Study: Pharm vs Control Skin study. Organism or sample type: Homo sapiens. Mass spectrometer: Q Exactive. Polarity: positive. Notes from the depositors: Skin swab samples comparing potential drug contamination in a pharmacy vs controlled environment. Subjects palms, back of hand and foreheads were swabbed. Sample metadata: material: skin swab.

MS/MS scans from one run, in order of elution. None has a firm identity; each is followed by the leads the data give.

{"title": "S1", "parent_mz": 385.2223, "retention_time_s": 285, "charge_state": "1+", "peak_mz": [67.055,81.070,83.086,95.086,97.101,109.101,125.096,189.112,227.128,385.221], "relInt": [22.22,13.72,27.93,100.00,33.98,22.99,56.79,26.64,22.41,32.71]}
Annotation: Ranked ion formulas (unconfirmed): C20H33O7+ (88% of fragment height). If C20H33O7+: peaks explained: 227.128 C12H19O4+, 189.112 C9H17O4+, 125.096 C8H13O+, 109.101 C8H13+, 97.101 C7H13+, 95.086 C7H11+, 83.086 C6H11+, 81.070 C6H9+, 67.055 C5H7+.

{"title": "S2", "parent_mz": 392.2657, "retention_time_s": 286, "charge_state": "1+", "peak_mz": [57.070,83.086,110.071,111.081,156.077,175.097,201.148,213.113,231.123,357.229], "relInt": [20.46,31.54,87.60,19.04,64.21,19.76,100.00,47.07,60.06,38.40], "annotation": ["C4H9+","C6H11+","","C7H11O+","","C8H15O4+","C11H21O3+","C11H17O4+","C11H19O5+",""]}
Annotation: Tentative composition C19H38NO7+.

{"title": "S3", "parent_mz": 343.2479, "retention_time_s": 289, "charge_state": "1+", "peak_mz": [55.055,57.070,67.055,79.054,97.101,107.086,109.101,125.096,127.112,343.250], "relInt": [41.04,100.00,31.01,30.71,76.22,33.08,39.06,62.35,63.28,44.04], "annotation": ["C4H7+","C4H9+","C5H7+","C6H7+","C7H13+","C8H11+","C8H13+","C8H13O+","C8H15O+","C19H35O5+ precursor"]}
Annotation: Tentative composition C19H35O5+.
